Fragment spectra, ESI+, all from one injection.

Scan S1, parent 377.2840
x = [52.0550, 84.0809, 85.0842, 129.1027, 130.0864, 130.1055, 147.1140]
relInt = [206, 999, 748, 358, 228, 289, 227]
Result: Small ions: 130.0864 C6H12NO2+, 84.0809 C5H10N+. Formula: undetermined. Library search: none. Eluted at 16.0 min. Collision energy 50.

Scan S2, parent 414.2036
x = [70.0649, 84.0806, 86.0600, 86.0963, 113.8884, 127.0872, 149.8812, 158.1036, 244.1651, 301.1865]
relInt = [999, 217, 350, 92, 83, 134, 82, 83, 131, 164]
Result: Small ions: 86.0963 C5H12N+, 86.0600 C4H8NO+, 84.0806 C5H10N+, 70.0649 C4H8N+. Formula: undetermined. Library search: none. The spectrum may be mixed. Eluted at 12.9 min. Collision energy 50.

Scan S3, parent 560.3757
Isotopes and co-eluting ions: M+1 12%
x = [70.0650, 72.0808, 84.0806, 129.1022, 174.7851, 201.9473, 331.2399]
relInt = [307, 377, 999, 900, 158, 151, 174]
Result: Small ions: 129.1022 C6H13N2O+, 84.0806 C5H10N+, 72.0808 C4H10N+, 70.0650 C4H8N+. Formula: undetermined. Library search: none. Eluted at 15.1 min. Collision energy 50.

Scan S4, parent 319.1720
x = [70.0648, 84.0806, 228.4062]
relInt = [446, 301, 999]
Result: The ion is C11H23N6O5+. This scan alone may not settle the call. Some main peaks are unassigned, so the spectrum may be mixed. Eluted at 14.6 min. Collision energy 50.

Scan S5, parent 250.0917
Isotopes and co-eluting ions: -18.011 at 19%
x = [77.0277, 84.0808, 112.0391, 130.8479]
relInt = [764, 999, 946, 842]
annotation = ["", "C5H10N+ (loss of C4H6O7)", "C5H6NO2+ (loss of C4H10O5)", ""]
Result: Ion formula probably C9H16NO7+. This scan alone may not settle the call. Eluted at 13.5 min. Collision energy 50.
Structure candidates, most likely first: Neuraminic acid, NC1C(O)CC(O)(C(=O)O)OC1C(O)C(O)CO as [M+H-H2O]+: 30%; NC1C(O)C=C(C(=O)O)OC1C(O)C(O)CO as [M+H]+: 3%; other: 67%

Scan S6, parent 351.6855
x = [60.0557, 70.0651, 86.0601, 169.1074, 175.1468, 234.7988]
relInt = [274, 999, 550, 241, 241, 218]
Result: Small ions: 86.0601 C4H8NO+, 70.0651 C4H8N+. Formula: undetermined. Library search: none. Eluted at 17.4 min. Collision energy 50.

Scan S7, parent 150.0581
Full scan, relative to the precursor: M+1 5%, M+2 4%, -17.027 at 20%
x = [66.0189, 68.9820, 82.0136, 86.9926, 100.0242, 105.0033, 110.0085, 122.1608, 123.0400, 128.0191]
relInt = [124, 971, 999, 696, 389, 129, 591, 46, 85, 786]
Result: Ion formula probably C5H12NO2S+. Some main peaks are unassigned, so the spectrum may be mixed. Eluted at 16.7 min. Collision energy 50.

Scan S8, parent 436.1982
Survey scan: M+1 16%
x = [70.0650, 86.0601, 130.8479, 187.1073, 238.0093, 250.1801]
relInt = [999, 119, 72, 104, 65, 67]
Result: Small ions: 86.0601 C4H8NO+, 70.0650 C4H8N+. Formula: undetermined. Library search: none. Eluted at 13.9 min. Collision energy 50.

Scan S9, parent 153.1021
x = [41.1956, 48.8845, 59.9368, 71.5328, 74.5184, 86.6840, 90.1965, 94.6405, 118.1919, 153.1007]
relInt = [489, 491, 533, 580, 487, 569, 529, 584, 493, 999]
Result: Ion formula probably C8H13N2O+. Possibly formed in the source. Some main peaks are unassigned, so the spectrum may be mixed. The spectrum may be mixed. Eluted at 17.7 min. Collision energy 50.

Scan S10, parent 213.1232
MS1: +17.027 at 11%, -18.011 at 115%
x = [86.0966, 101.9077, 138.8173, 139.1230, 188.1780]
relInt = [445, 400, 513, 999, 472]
annotation = ["C5H12N+ (loss of C5H5NO3)", "", "", "C8H15N2+ (loss of C2H2O3)", ""]
Result: Ion formula probably C10H17N2O3+. Eluted at 18.9 min. Collision energy 50.

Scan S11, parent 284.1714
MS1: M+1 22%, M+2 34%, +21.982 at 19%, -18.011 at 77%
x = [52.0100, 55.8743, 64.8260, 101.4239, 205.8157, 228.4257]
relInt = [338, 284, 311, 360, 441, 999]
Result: The ion is C12H22N5O3+. This scan alone may not settle the call. Some main peaks are unassigned, so the spectrum may be mixed. Eluted at 18.1 min. Collision energy 50.

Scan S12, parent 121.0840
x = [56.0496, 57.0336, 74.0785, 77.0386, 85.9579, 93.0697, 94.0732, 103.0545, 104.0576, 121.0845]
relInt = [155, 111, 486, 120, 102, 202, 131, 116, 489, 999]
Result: The ion is C8H10N+. What was isolated is the M+1 isotope of that ion. The spectrum may be mixed. Eluted at 17.2 min. Collision energy 50.

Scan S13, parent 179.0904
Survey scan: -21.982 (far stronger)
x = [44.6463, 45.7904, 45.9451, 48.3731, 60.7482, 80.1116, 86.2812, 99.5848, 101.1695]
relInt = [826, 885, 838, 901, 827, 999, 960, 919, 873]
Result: The ion is C6H12N4NaO+. This ion alone may not settle the call. Some main peaks are unassigned, so the spectrum may be mixed. Eluted at 13.0 min. Collision energy 50.

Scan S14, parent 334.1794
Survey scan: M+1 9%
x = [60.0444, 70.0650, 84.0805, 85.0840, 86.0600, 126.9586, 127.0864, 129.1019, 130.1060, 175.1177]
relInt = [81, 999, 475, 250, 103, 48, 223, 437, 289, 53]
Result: Small ions: 129.1019 C6H13N2O+, 127.0864 C6H11N2O+, 86.0600 C4H8NO+, 84.0805 C5H10N+, 70.0650 C4H8N+, 60.0444 C2H6NO+. Ranked ion formulas (unconfirmed): C14H28N3O4S+, score 0.50. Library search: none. Eluted at 12.7 min. Collision energy 50.

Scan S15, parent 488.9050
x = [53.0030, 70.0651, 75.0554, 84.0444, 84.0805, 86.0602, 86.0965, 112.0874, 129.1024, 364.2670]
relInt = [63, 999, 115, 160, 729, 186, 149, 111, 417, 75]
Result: Small ions: 129.1024 C6H13N2O+, 86.0965 C5H12N+, 86.0602 C4H8NO+, 84.0805 C5H10N+, 84.0444 C4H6NO+, 75.0554 C2H7N2O+, 70.0651 C4H8N+. Formula: undetermined. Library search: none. The spectrum may be mixed. Eluted at 15.4 min. Collision energy 50.

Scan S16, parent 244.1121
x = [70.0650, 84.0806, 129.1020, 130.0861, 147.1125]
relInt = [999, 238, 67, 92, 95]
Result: Small ions: 130.0861 C6H12NO2+, 129.1020 C6H13N2O+, 84.0806 C5H10N+, 70.0650 C4H8N+. Formula: undetermined. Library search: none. The spectrum may be mixed. Eluted at 12.8 min. Collision energy 50.

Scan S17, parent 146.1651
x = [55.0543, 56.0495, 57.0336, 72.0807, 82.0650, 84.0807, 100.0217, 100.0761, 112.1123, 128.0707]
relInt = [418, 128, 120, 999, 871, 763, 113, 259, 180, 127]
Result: [M+H]+ of C7H19N3, probably spermidine, NCCCCNCCCN. Some main peaks are unassigned, so the spectrum may be mixed. The spectrum may be mixed. Eluted at 14.3 min. Collision energy 50.

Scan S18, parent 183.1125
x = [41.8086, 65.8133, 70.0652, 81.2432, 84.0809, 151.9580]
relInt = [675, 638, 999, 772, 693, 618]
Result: C9H15N2O2+; most likely C9H14N2O2 as [M+H]+. No structure assigned. Some main peaks are unassigned, so the spectrum may be mixed. The spectrum may be mixed. Eluted at 18.4 min. Collision energy 50.

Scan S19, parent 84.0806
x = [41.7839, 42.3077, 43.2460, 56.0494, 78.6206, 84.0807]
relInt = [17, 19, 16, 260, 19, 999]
annotation = ["", "", "", "C3H6N+ (loss of C2H4)", "", "C5H10N+ (precursor)"]
Result: C5H10N+; most likely C5H9N as [M+H]+. No structure assigned. This scan alone may not settle the call. Eluted at 15.9 min. Collision energy 50.
Structure candidates for C5H9N [M+H]+, most likely first: 2-Methylbutyronitrile, CCC(C)C#N: 29%; other: 71%

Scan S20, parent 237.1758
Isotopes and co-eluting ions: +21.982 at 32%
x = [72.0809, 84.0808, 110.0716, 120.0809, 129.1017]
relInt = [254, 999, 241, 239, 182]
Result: Small ions: 72.0809 C4H10N+. Formula: undetermined. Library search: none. Eluted at 15.3 min. Collision energy 50.

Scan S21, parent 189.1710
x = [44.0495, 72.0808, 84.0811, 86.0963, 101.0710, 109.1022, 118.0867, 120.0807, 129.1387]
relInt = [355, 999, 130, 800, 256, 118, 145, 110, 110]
annotation = ["C2H6N+ (loss of C6H15N3O)", "C4H10N+ (loss of C4H11N3O)", "C5H10N+ (loss of C3H11N3O)", "C5H12N+ (loss of C3H9N3O)", "C4H9N2O+ (loss of C4H12N2)", "", "", "", "C7H17N2+ (loss of CH4N2O)"]
Result: C8H21N4O+; most likely C8H20N4O as [M+H]+. No structure assigned. The spectrum may be mixed. Eluted at 14.3 min. Collision energy 50.
Structure candidates for C8H20N4O [M+H]+, most likely first: 3-(4-aminobutylamino)propylurea, NCCCCNCCCNC(N)=O: 36%; other: 64%

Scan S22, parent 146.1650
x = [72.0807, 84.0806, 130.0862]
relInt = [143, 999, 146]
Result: The ion is C7H20N3+. Possibly formed in the source. Some main peaks are unassigned, so the spectrum may be mixed. Eluted at 13.2 min. Collision energy 50.

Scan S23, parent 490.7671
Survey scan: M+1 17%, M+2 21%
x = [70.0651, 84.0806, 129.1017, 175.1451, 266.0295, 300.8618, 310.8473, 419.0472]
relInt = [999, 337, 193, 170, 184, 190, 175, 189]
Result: Small ions: 84.0806 C5H10N+, 70.0651 C4H8N+. Formula: undetermined. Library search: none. Eluted at 15.5 min. Collision energy 50.

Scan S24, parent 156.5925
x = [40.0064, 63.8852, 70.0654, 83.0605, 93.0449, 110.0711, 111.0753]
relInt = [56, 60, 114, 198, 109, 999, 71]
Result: Formula: undetermined. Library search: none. The spectrum may be mixed. Eluted at 16.5 min. Collision energy 50.

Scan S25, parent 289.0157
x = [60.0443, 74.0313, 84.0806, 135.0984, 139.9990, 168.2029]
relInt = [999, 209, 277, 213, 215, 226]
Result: Small ions: 84.0806 C5H10N+, 60.0443 C2H6NO+. Formula: undetermined. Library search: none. Eluted at 14.7 min. Collision energy 50.

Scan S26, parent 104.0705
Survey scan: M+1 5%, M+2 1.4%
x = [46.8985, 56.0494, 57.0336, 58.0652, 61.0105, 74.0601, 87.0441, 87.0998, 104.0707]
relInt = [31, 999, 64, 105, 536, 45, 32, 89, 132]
annotation = ["", "C3H6N+ (loss of CH4O2)", "C3H5O+ (loss of CH5NO)", "C3H8N+ (loss of CH2O2)", "", "C3H8NO+ (loss of CH2O)", "", "", "C4H10NO2+ (precursor)"]
Result: C4H10NO2+; most likely C4H9NO2 as [M+H]+. No structure assigned. Eluted at 14.3 min. Collision energy 50.
Structure candidates for C4H9NO2 [M+H]+, most likely first: (3-aminooxetan-3-yl)methanol, NC1(CO)COC1: 11%; other: 89%

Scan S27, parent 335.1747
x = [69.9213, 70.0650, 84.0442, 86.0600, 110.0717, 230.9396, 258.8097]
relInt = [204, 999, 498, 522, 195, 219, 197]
annotation = ["", "C4H8N+", "C4H6NO+", "C4H8NO+", "", "", ""]
Result: Ion formula probably C21H23N2O2+. Eluted at 14.1 min. Collision energy 50.

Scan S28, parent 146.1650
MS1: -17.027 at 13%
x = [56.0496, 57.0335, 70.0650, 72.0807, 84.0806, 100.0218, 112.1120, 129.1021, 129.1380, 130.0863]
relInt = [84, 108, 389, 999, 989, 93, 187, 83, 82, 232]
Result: [M+H]+ of C7H19N3, probably spermidine, NCCCCNCCCN. Eluted at 13.9 min. Collision energy 50.

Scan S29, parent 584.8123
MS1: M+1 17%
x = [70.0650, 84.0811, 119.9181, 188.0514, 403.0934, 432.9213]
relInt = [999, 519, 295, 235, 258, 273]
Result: Small ions: 84.0811 C5H10N+, 70.0650 C4H8N+. Formula: undetermined. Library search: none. Eluted at 17.2 min. Collision energy 50.

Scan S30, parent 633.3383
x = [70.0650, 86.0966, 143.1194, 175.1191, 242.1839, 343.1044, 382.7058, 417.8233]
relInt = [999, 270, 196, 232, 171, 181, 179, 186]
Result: Small ions: 86.0966 C5H12N+, 70.0650 C4H8N+. Formula: undetermined. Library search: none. Eluted at 13.0 min. Collision energy 50.

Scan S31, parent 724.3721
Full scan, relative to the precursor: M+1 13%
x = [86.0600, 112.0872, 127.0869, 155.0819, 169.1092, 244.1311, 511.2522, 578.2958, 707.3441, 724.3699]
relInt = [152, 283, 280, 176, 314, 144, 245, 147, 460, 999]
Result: Small ions: 127.0869 C6H11N2O+, 112.0872 C5H10N3+, 86.0600 C4H8NO+. Formula: undetermined. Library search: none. Eluted at 14.0 min. Collision energy 50.

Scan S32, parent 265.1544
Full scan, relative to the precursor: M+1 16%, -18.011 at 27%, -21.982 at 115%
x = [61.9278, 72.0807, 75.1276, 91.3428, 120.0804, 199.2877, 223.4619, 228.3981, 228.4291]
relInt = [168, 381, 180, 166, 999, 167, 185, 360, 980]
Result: The ion is C14H21N2O3+. Some main peaks are unassigned, so the spectrum may be mixed. Eluted at 18.4 min. Collision energy 50.

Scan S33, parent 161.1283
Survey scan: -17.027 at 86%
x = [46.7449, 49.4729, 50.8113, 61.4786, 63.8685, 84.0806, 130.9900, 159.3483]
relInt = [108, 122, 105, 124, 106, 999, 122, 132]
annotation = ["", "", "", "", "", "C5H10N+ (loss of C2H7NO2)", "", ""]
Result: The ion is C7H17N2O2+. Class: Carboxylic acids and derivatives. This scan alone may not settle the call. Eluted at 12.5 min. Collision energy 50.

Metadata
Sample origin: Escherichia coli
Instrument: Thermo Orbitrap Exploris 240
Material: culture supernatant
Time: 2 h
Dose: 4x MIC
Strain: clinical isolate
Data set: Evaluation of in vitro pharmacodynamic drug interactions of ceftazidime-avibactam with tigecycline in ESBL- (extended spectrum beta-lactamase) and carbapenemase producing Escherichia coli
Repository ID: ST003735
